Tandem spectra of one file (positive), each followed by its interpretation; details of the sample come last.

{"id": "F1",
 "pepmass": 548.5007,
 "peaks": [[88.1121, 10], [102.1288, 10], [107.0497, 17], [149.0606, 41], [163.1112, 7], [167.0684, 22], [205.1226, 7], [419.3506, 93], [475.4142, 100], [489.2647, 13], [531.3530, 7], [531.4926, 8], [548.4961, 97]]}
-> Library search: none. Formula candidates: C35H66NO3+ 0.56. The first would be C35H65NO3 as [M+H]+. By mass alone: 107.0497 C7H7O+, 88.1121 C5H14N+. RT 11.8 min.

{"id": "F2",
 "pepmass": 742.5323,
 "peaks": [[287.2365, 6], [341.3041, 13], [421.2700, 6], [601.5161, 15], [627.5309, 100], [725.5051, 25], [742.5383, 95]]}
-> C41H77NO8P+; most likely C41H73O8P as [M+NH4]+. No structure assigned. RT 12.5 min.

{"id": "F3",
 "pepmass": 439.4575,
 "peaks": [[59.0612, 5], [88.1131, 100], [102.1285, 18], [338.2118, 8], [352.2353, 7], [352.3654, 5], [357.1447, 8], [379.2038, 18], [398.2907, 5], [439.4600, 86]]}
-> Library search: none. Formula: undetermined. By mass alone: 102.1285 C6H16N+, 59.0612 C2H7N2+. RT 12.7 min.

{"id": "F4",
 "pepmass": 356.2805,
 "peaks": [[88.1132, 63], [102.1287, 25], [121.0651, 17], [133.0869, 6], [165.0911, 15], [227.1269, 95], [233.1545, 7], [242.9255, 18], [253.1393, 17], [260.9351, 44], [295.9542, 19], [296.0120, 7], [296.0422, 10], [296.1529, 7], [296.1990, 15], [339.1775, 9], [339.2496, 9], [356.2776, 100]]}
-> Composition C20H38NO4+; not identified further. RT 13.1 min.

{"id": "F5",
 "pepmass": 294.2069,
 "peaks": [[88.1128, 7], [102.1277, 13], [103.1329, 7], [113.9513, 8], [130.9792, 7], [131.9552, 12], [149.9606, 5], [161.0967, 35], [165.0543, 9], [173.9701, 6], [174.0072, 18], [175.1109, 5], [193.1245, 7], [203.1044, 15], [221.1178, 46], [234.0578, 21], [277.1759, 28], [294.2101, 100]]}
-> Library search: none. Formula: undetermined. By mass alone: 102.1277 C6H16N+, 88.1128 C5H14N+. RT 13.8 min.

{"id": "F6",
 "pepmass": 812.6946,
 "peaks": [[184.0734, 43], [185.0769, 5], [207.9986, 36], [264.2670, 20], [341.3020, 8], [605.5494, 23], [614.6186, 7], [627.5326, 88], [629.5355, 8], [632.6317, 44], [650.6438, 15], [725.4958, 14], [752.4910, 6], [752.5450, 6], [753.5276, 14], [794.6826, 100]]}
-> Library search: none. Formula: undetermined. Losses from the precursor: C6H10O5 to 650.6438, C6H12O6 to 632.6317. RT 14.1 min.

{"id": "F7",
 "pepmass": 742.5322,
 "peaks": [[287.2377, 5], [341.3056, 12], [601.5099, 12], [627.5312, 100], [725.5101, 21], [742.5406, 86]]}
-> C41H77NO8P+; most likely C41H73O8P as [M+NH4]+. No structure assigned. RT 14.4 min.

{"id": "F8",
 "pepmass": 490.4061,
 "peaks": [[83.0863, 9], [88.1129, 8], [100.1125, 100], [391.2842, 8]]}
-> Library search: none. Formula candidates: C31H56NOS+ 0.43; C34H52NO+ 0.16. By mass alone: 100.1125 C6H14N+, 88.1129 C5H14N+, 83.0863 C6H11+. RT 14.6 min.

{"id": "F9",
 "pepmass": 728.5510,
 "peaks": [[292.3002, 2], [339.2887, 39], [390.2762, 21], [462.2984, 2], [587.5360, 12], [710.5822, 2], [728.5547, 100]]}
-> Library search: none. Formula: undetermined. Losses from the precursor: C2H8NO4P to 587.5360. RT 17.2 min.

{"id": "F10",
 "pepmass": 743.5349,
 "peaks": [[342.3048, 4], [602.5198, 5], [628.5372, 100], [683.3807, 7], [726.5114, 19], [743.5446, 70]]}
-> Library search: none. Formula candidates: C39H75N4O7S+ 0.15. Losses from the precursor: NH3 to 726.5114. RT 17.6 min.

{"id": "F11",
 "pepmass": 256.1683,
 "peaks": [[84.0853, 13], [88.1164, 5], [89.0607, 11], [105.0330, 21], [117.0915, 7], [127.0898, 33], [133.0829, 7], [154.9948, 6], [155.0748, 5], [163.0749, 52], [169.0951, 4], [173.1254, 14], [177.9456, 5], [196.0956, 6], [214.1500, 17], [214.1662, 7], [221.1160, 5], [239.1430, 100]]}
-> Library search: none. Formula: undetermined. Losses from the precursor: NH3 to 239.1430. By mass alone: 89.0607 C4H9O2+. RT 17.9 min.

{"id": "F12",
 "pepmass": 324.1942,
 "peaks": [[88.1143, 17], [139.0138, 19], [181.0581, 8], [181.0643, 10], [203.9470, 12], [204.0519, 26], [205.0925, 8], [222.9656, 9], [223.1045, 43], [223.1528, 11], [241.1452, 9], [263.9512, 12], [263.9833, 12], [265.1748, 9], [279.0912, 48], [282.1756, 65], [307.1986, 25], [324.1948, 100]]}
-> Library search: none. Formula: undetermined. RT 18.0 min.

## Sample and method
Organism or sample type: Mus musculus
Study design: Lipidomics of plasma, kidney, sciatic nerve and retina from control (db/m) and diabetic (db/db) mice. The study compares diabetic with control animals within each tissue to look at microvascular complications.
Material: sciatic nerve
Health: diabetic
Enos background: +/+
Genotype: db/db
Project: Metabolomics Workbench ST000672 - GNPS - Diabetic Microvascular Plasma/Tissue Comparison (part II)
